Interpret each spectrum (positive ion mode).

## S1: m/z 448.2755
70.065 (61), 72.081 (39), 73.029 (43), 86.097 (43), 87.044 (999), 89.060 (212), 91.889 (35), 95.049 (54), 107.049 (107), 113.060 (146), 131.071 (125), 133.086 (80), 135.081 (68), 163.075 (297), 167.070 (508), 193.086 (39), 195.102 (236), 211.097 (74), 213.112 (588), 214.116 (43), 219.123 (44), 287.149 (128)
Ion formula probably C18H42NO11+. (p = 0.62). Eluted at 145 s.
Peaks:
73.029: C3H5O2+
87.044: C4H7O2+
89.060: C4H9O2+
95.049: C6H7O+
107.049: C7H7O+
113.060: C6H9O2+
131.071: C6H11O3+
133.086: C6H13O3+
135.081: C9H11O+
163.075: C10H11O2+
167.070: C9H11O3+
195.102: C11H15O3+
211.097: C11H15O4+
213.112: C11H17O4+
219.123: C10H19O5+

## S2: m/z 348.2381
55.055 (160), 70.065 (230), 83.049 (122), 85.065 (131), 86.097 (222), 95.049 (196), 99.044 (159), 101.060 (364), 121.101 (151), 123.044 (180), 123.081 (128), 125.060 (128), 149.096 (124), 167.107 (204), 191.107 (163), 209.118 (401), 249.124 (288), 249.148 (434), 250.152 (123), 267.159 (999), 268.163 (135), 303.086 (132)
Ion formula probably C17H34NO6+. (p = 0.53). Eluted at 141 s.
Peaks:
55.055: C4H7+
83.049: C5H7O+
85.065: C5H9O+
95.049: C6H7O+
99.044: C5H7O2+
101.060: C5H9O2+
121.101: C9H13+
123.044: C7H7O2+
123.081: C8H11O+
125.060: C7H9O2+
149.096: C10H13O+ (C7H21NO5 lost)
167.107: C10H15O2+ (C7H19NO4 lost)
191.107: C12H15O2+ (C5H19NO4 lost)
249.148: C15H21O3+ (C2H13NO3 lost)
267.159: C15H23O4+ (C2H11NO2 lost)

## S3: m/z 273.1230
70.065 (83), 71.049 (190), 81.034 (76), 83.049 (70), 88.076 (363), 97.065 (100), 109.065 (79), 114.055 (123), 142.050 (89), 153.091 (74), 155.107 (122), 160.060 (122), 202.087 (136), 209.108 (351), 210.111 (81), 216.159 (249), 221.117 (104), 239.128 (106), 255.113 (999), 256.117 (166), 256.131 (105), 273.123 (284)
Ranked ion formulas (unconfirmed): C15H17N2O3+ 0.86. Top candidate: [M+H]+ of C15H16N2O3. Assuming C15H17N2O3+: assigned ions: 255.113 C15H15N2O2+, 209.108 C14H13N2+, 202.087 C12H12NO2+, 153.091 C9H13O2+, 142.050 C6H8NO3+, 114.055 C5H8NO2+, 109.065 C7H9O+, 97.065 C6H9O+, 88.076 C4H10NO+, 83.049 C5H7O+, 81.034 C5H5O+, 71.049 C4H7O+, 70.065 C4H8N+. Losses from the precursor: H2O to 255.113, CH2O2 + H2O to 209.108. Eluted at 147 s.

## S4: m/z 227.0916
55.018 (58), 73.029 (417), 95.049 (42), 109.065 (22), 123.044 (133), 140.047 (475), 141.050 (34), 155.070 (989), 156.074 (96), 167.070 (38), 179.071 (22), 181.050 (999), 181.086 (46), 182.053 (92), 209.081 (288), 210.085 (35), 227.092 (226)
[M+H]+ of C11H14O5, probably COc1cc(C(=O)CCO)cc(OC)c1O. Likely class: Organooxygen compounds. (p = 0.73). Eluted at 143 s.
Peaks:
55.018: C3H3O+ (C8H12O4 lost)
73.029: C3H5O2+ (C8H10O3 lost)
95.049: C6H7O+ (C5H8O4 lost)
123.044: C7H7O2+ (C4H8O3 lost)
140.047: C7H8O3+•
155.070: C8H11O3+ (piece *c1cc(OC)c(O)c(OC)c1)
181.050: C9H9O4+ (C2H6O lost)
181.086: C10H13O3+ (CH2O2 lost)
209.081: C11H13O4+ (H2O lost)
227.092: precursor
Possible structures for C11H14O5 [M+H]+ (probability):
COc1cc(C(=O)CCO)cc(OC)c1O: 0.73
other: 0.27

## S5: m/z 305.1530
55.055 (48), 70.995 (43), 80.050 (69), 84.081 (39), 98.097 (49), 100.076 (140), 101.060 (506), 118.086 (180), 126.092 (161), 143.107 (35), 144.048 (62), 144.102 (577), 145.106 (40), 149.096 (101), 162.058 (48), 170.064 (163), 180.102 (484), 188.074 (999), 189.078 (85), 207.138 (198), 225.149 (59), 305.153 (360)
Likely formula C13H24N2O4S ([M+H]+, ion C13H25N2O4S+). This scan alone may not settle the call. (p = 0.75). Eluted at 142 s.
Peaks:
55.055: C4H7+
70.995: C3H3S+
80.050: C5H6N+
98.097: C6H12N+
100.076: C5H10NO+
101.060: C5H9O2+
118.086: C5H12NO2+ (C8H13NO2S lost)
126.092: C7H12NO+ (C6H13NO3S lost)
144.048: C6H10NOS+ (C7H15NO3 lost)
144.102: C7H14NO2+ (C6H11NO2S lost)
149.096: C10H13O+ (C3H12N2O3S lost)
162.058: C6H12NO2S+ (C7H13NO2 lost)
170.064: C8H12NOS+ (C5H13NO3 lost)
180.102: C10H14NO2+ (C3H11NO2S lost)
188.074: C8H14NO2S+ (C5H11NO2 lost)
207.138: C13H19O2+ (H6N2O2S lost)
225.149: C13H21O3+ (H4N2OS lost)
305.153: precursor

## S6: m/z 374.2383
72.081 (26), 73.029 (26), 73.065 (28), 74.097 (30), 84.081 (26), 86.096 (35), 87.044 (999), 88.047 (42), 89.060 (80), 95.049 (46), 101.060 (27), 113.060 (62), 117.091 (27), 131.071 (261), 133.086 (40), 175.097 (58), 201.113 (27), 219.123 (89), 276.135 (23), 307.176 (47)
Ion formula probably C15H36NO9+. (p = 0.66). Eluted at 139 s.
Peaks:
87.044: C4H7O2+
89.060: C4H9O2+
95.049: C6H7O+
113.060: C6H9O2+
131.071: C6H11O3+
133.086: C6H13O3+
175.097: C8H15O4+ (C7H21NO5 lost)
307.176: C14H27O7+ (CH9NO2 lost)
Possible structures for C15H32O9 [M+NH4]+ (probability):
COC(O)COCCOCCOCCOCCOCCOCCO: 0.41
other: 0.59

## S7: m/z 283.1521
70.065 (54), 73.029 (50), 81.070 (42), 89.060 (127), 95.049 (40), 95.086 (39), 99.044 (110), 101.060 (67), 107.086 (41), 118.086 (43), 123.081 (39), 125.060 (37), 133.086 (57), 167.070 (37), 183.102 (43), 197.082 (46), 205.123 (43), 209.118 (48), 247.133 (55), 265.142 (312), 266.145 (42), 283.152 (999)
Losses from the precursor: H2O to 265.142. Fragments with one fitting formula: 133.086 C6H13O3+, 118.086 C5H12NO2+, 107.086 C8H11+, 101.060 C5H9O2+, 99.044 C5H7O2+, 95.086 C7H11+, 95.049 C6H7O+, 89.060 C4H9O2+, 81.070 C6H9+, 73.029 C3H5O2+, 70.065 C4H8N+. Eluted at 140 s.

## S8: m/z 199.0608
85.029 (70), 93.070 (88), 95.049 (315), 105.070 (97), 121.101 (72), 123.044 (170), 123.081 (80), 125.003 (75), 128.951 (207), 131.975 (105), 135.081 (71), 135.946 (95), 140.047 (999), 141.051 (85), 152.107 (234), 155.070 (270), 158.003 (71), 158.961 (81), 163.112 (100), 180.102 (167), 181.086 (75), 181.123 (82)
Likely formula C9H10O5 ([M+H]+, ion C9H11O5+). This scan alone may not settle the call. (p = 0.85). Eluted at 140 s.
Peaks:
85.029: C4H5O2+ (C5H6O3 lost)
93.070: C7H9+ (C2H2O5 lost)
95.049: C6H7O+ (C3H4O4 lost)
123.044: C7H7O2+ (C2H4O3 lost)
140.047: C7H8O3+•
155.070: C8H11O3+ (CO2 lost)
Possible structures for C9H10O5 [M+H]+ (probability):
Syringic acid, COc1cc(C(=O)O)cc(OC)c1O: 0.22
3-Hydroxy-4,5-dimethoxybenzoic acid, COc1cc(C(=O)O)cc(O)c1OC: 0.10
other: 0.68

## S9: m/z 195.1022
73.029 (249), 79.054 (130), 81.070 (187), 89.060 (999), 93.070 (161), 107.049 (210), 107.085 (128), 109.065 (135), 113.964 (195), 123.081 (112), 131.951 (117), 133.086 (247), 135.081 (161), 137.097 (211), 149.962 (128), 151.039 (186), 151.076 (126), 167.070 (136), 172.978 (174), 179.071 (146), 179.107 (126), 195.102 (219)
Likely formula C11H14O3 ([M+H]+, ion C11H15O3+). (p = 0.80). Eluted at 140 s.
Peaks:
73.029: C3H5O2+ (C8H10O lost)
79.054: C6H7+ (C5H8O3 lost)
81.070: C6H9+ (C5H6O3 lost)
93.070: C7H9+ (C4H6O3 lost)
107.049: C7H7O+ (C4H8O2 lost)
107.085: C8H11+ (C3H4O3 lost)
109.065: C7H9O+ (C4H6O2 lost)
123.081: C8H11O+ (C3H4O2 lost)
135.081: C9H11O+ (C2H4O2 lost)
137.097: C9H13O+ (C2H2O2 lost)
151.039: C8H7O3+ (C3H8 lost)
151.076: C9H11O2+ (C2H4O lost)
167.070: C9H11O3+ (C2H4 lost)
179.071: C10H11O3+ (CH4 lost)
195.102: precursor

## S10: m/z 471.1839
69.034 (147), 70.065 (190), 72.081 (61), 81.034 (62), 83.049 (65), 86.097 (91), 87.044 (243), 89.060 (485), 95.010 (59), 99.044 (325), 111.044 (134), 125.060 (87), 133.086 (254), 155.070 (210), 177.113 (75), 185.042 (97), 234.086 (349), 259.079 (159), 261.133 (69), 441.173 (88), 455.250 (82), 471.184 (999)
Losses from the precursor: CH2O to 441.173. Fragments with one fitting formula: 155.070 C8H11O3+, 133.086 C6H13O3+, 125.060 C7H9O2+, 111.044 C6H7O2+, 99.044 C5H7O2+, 89.060 C4H9O2+, 87.044 C4H7O2+, 86.097 C5H12N+, 83.049 C5H7O+, 81.034 C5H5O+, 72.081 C4H10N+, 70.065 C4H8N+, 69.034 C4H5O+. Eluted at 146 s.

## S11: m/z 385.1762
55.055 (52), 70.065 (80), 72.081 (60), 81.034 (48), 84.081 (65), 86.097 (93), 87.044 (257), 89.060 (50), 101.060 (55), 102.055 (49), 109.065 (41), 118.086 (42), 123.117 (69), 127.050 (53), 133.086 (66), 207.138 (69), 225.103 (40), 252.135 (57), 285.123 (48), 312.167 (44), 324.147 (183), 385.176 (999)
Ion formula probably C21H25N2O5+. (p = 0.63). Eluted at 139 s.
Peaks:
55.055: C4H7+
70.065: C4H8N+
72.081: C4H10N+
81.034: C5H5O+
84.081: C5H10N+
86.097: C5H12N+
87.044: C4H7O2+
101.060: C5H9O2+
102.055: C4H8NO2+
109.065: C7H9O+
118.086: C5H12NO2+
123.117: C9H15+
127.050: C5H7N2O2+
207.138: C13H19O2+ (C8H6N2O3 lost)
225.103: C14H13N2O+ (C7H12O4 lost)
285.123: C16H17N2O3+ (C5H8O2 lost)
324.147: C19H20N2O3+•
385.176: precursor
Possible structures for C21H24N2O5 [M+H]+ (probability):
2-[N-(2-acetyloxyethyl)-3-benzamidoanilino]ethyl acetate, CC(=O)OCCN(CCOC(C)=O)c1cccc(NC(=O)c2ccccc2)c1: 0.15
other: 0.85

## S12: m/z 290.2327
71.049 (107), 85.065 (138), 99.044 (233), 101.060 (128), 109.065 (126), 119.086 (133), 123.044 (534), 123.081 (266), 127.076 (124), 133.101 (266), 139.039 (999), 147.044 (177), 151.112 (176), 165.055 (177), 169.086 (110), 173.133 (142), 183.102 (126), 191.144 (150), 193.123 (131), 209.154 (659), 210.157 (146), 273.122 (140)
Ion formula probably C15H32NO4+. This scan alone may not settle the call. (p = 0.73). Eluted at 145 s.
Peaks:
71.049: C4H7O+
85.065: C5H9O+
99.044: C5H7O2+ (C10H25NO2 lost)
101.060: C5H9O2+ (C10H23NO2 lost)
109.065: C7H9O+ (C8H23NO3 lost)
119.086: C9H11+ (C6H21NO4 lost)
123.044: C7H7O2+ (C8H25NO2 lost)
123.081: C8H11O+ (C7H21NO3 lost)
127.076: C7H11O2+ (C8H21NO2 lost)
133.101: C10H13+ (C5H19NO4 lost)
151.112: C10H15O+ (C5H17NO3 lost)
173.133: C13H17+ (C2H15NO4 lost)
191.144: C13H19O+ (C2H13NO3 lost)
209.154: C13H21O2+ (C2H11NO2 lost)

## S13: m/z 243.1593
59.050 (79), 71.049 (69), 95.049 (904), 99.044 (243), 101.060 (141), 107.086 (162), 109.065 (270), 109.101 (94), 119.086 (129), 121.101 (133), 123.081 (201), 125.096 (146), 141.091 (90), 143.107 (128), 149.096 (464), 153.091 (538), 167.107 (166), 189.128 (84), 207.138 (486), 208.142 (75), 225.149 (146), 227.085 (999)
Likely formula C13H22O4 ([M+H]+, ion C13H23O4+). (p = 0.92). Eluted at 144 s.
Peaks:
59.050: C3H7O+ (C10H16O3 lost)
71.049: C4H7O+ (C9H16O3 lost)
95.049: C6H7O+ (C7H16O3 lost)
99.044: C5H7O2+ (C8H16O2 lost)
101.060: C5H9O2+ (C8H14O2 lost)
107.086: C8H11+ (C5H12O4 lost)
109.065: C7H9O+ (C6H14O3 lost)
109.101: C8H13+ (C5H10O4 lost)
119.086: C9H11+ (C4H12O4 lost)
121.101: C9H13+ (C4H10O4 lost)
123.081: C8H11O+ (C5H12O3 lost)
125.096: C8H13O+ (C5H10O3 lost)
141.091: C8H13O2+ (C5H10O2 lost)
143.107: C8H15O2+ (C5H8O2 lost)
149.096: C10H13O+ (C3H10O3 lost)
153.091: C9H13O2+ (C4H10O2 lost)
167.107: C10H15O2+ (C3H8O2 lost)
189.128: C13H17O+ (3 H2O lost)
207.138: C13H19O2+ (2 H2O lost)
225.149: C13H21O3+ (H2O lost)

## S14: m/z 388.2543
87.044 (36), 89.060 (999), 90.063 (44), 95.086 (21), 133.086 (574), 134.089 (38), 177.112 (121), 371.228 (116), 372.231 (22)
[M+NH4]+ of C16H34O9; best candidate, uncertain: Octaethylene glycol, OCCOCCOCCOCCOCCOCCOCCOCCO. Likely class: Organooxygen compounds. (p = 0.67). Eluted at 141 s.
Peaks:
89.060: C4H9O2+
133.086: C6H13O3+
177.112: C8H17O4+
371.228: C16H35O9+ (NH3 lost)
Possible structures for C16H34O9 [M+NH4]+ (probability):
Octaethylene glycol, OCCOCCOCCOCCOCCOCCOCCOCCO: 0.67
other: 0.33

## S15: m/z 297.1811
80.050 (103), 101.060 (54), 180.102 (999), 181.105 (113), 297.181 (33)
Composition C15H25N2O4+; not identified further. This scan alone may not settle the call. (p = 0.96). Eluted at 142 s.
Peaks:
80.050: C5H6N+
101.060: C5H9O2+ (C10H16N2O2 lost)
180.102: C10H14NO2+ (C5H11NO2 lost)
297.181: precursor

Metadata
Source: Homo sapiens
Instrument: Q Exactive
Study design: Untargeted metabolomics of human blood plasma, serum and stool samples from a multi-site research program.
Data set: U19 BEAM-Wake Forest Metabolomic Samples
Tags: Serum, Plasma, Fecal
